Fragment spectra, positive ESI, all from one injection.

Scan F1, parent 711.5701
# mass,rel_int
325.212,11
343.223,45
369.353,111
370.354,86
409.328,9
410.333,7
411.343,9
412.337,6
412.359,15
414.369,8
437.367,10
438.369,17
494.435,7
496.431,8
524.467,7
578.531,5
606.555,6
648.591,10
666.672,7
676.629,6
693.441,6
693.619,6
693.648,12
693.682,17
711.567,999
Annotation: A weak lead: CE 20:4;O, C47H76O3, [M+Na]+. This ion alone may not settle the call. (p = 0.69). RT 552 s.
Peak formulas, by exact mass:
- 325.212 = C20H30NaO2+
- 343.223 = C20H32NaO3+
- 369.353 = C27H45+
- 711.567 = precursor

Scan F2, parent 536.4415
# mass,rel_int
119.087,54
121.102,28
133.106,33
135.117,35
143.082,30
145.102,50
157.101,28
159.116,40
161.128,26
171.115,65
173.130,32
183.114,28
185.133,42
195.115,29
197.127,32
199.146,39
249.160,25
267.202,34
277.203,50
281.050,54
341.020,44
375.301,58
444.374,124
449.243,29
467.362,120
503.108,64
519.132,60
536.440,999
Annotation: Low-mass fragments fit 157.101 C12H13+, 145.102 C11H13+, 135.117 C10H15+, 121.102 C9H13+. RT 564 s.

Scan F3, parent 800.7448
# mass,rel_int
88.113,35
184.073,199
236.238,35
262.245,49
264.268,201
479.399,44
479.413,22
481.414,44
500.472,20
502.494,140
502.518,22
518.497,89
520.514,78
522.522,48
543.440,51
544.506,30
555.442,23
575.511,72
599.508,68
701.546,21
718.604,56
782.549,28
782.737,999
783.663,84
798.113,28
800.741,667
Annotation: Ion C52H98NO4+, likely [M+H]+ of C52H97NO4; structure open. (p = 0.87). RT 565 s.
Peak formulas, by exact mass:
- 184.073 = C9H12O4+•
- 264.268 = C18H34N+
- 518.497 = C34H64NO2+
- 522.522 = C34H68NO2+
- 782.737 = C52H96NO3+ (H2O lost)
- 800.741 = precursor
Chance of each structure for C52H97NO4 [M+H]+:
- CCCCCC=CCC=CCCCCCCCC(=O)OCC(NC(=O)CCCCCCCCCCCCCCC)C(O)C=CCCCCCCCCCCCCC (in silico) 18%
- other 82%

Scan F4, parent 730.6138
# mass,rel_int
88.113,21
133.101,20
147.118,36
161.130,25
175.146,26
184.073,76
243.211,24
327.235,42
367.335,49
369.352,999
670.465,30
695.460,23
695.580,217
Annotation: Probably CE 22:6;O, C49H76O3, as [M+NH4]+. (p = 0.83). RT 548 s.
Peak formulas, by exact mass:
- 367.335 = C27H43+
- 369.352 = C27H45+
- 695.580 = C49H75O2+ (H2O + NH3 lost)

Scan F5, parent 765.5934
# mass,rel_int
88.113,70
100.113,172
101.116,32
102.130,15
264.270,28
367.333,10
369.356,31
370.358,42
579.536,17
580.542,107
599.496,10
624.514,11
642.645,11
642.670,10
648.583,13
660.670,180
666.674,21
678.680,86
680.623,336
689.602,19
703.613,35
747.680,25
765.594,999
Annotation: Low-mass fragments fit 100.113 C6H14N+, 88.113 C5H14N+. RT 555 s.

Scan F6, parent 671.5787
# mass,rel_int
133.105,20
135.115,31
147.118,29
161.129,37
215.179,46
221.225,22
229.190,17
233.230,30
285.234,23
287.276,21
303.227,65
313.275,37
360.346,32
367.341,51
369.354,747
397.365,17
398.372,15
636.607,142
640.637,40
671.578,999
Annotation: A weak lead: CE 20:5, C47H74O2, [M+H]+. This scan alone may not settle the call. (p = 0.68). RT 551 s.
Peak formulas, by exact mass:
- 215.179 = C16H23+
- 369.354 = C27H45+
- 671.578 = precursor

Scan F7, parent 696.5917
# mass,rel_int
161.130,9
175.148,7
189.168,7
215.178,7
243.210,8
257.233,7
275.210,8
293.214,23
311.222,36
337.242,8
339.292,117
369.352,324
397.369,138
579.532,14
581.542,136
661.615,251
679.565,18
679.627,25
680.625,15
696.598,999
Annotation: Tentative composition C45H78NO4+. (p = 0.83). RT 554 s.
Peak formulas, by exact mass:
- 311.222 = C18H31O4+
- 369.352 = C27H45+
- 397.369 = C25H49O3+
- 579.532 = C37H71O4+ (C8H7N lost)
- 679.565 = C45H75O4+ (NH3 lost)
- 696.598 = precursor

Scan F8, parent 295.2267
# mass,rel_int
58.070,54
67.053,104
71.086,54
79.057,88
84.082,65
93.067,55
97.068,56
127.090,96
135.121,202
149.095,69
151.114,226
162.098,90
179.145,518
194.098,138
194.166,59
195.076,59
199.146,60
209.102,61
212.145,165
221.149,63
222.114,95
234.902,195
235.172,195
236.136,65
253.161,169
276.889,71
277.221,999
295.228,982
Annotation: Composition C18H31O3+; not identified further. Much of the strong signal is not assigned to this ion. RT 564 s.

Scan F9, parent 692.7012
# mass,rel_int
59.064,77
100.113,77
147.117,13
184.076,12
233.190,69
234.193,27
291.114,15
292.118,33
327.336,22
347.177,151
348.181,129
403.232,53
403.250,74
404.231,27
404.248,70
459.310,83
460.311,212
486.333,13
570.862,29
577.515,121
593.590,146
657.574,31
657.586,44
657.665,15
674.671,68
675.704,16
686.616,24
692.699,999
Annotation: Low-mass fragments fit 147.117 C11H15+, 100.113 C6H14N+. RT 541 s.

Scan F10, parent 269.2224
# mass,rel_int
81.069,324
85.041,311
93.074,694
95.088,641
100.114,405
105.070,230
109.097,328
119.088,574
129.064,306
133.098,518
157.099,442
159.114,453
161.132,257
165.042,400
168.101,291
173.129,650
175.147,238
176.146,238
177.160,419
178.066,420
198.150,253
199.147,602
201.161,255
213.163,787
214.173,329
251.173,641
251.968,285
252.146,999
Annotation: Losses from the precursor: C5H8 to 201.161. Low-mass fragments fit 161.132 C12H17+. RT 543 s.

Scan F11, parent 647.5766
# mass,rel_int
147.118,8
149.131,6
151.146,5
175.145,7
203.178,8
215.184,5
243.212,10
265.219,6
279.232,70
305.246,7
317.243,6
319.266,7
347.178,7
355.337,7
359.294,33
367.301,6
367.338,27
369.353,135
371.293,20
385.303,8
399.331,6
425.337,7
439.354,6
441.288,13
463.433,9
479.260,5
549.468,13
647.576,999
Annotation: A weak lead: CE 18:3, C45H74O2, [M+H]+. (p = 0.50). RT 554 s.
Peak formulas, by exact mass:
- 203.178 = C15H23+
- 243.212 = C18H27+
- 279.232 = C18H31O2+
- 305.246 = C20H33O2+
- 355.337 = C26H43+
- 359.294 = C24H39O2+
- 367.301 = C26H39O+
- 367.338 = C27H43+
- 369.353 = C27H45+
- 371.293 = C25H39O2+
- 463.433 = C34H55+ (C11H20O2 lost)
- 549.468 = C38H61O2+ (C7H14 lost)
- 647.576 = precursor

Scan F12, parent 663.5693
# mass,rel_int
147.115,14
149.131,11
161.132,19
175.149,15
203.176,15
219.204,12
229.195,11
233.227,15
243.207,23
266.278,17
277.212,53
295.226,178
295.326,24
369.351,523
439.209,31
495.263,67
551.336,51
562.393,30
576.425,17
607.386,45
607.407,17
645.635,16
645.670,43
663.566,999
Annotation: Tentative formulas, best first: C40H75N2O5+ (54% of fragment height). RT 559 s.

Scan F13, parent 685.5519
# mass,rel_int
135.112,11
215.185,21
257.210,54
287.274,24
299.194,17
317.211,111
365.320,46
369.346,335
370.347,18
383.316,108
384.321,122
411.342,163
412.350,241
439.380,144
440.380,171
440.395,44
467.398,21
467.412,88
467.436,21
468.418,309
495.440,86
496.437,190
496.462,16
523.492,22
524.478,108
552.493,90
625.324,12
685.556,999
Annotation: Composition C45H74NaO3+; not identified further. This ion alone may not settle the call. RT 544 s.

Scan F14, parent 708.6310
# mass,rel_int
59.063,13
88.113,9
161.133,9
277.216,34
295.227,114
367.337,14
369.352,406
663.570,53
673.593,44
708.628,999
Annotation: [M+NH4]+ of C47H78O3; a weak lead is CCCCCc1oc(CCCCCCCCC(=O)OC2CCC3(C)C(=CCC4C3CCC3(C)C(C(C)CCCC(C)C)CCC43)C2)c(C)c1C or something close to it. (p = 0.52). RT 563 s.
Peak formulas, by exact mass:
- 277.216 = C18H29O2+
- 295.227 = C18H31O3+
- 369.352 = C27H45+
- 663.570 = C45H75O3+ (C2H7N lost)
- 673.593 = C47H77O2+ (H2O + NH3 lost)
- 708.628 = precursor
Chance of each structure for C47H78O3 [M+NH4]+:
- CCCCCc1oc(CCCCCCCCC(=O)OC2CCC3(C)C(=CCC4C3CCC3(C)C(C(C)CCCC(C)C)CCC43)C2)c(C)c1C 7%
- CCCCCCc1cc(C)c(CCCCCCCCC(=O)OC2CCC3(C)C(=CCC4C3CCC3(C)C(C(C)CCCC(C)C)CCC43)C2)o1 6%
- CCCc1oc(CCCCCCCCCCC(=O)OC2CCC3(C)C(=CCC4C3CCC3(C)C(C(C)CCCC(C)C)CCC43)C2)c(C)c1C 4%
- other 83%

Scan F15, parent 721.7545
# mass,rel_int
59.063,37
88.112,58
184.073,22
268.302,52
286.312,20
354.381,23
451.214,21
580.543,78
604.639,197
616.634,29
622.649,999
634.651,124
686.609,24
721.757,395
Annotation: Tentative formulas, best first: C47H97N2O2+ (62% of fragment height). Under C47H97N2O2+: fragments: 634.651 C42H84NO2+, 622.649 C41H84NO2+, 604.639 C41H82NO+, 268.302 C18H38N+, 88.112 C5H14N+. RT 542 s.

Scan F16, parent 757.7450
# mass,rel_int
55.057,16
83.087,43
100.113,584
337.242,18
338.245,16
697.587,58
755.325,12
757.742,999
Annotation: Low-mass fragments fit 100.113 C6H14N+, 83.087 C6H11+. RT 550 s.

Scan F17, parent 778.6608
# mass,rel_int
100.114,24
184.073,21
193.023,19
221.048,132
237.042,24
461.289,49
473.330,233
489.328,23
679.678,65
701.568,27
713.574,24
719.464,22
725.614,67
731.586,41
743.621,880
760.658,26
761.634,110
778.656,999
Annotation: Losses from the precursor: NH3 to 761.634, H2O + NH3 to 743.621. RT 542 s.

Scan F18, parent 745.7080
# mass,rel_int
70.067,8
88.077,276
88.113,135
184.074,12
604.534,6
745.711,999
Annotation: Low-mass fragments fit 88.113 C5H14N+, 88.077 C4H10NO+. RT 553 s.

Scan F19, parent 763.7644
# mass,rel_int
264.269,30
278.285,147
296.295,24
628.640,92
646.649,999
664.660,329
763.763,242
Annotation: Ion C49H99N2O3+, likely [M+NH4]+ of C49H95NO3; structure open. (p = 0.75). RT 540 s.
Peak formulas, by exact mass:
- 278.285 = C19H36N+
- 646.649 = C43H84NO2+ (C6H15NO lost)
- 664.660 = C43H86NO3+ (C6H13N lost)
- 763.763 = precursor

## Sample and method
Organism or sample type: Homo sapiens
Method: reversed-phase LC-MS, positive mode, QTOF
Treatment: rest
Material: plasma
Clinical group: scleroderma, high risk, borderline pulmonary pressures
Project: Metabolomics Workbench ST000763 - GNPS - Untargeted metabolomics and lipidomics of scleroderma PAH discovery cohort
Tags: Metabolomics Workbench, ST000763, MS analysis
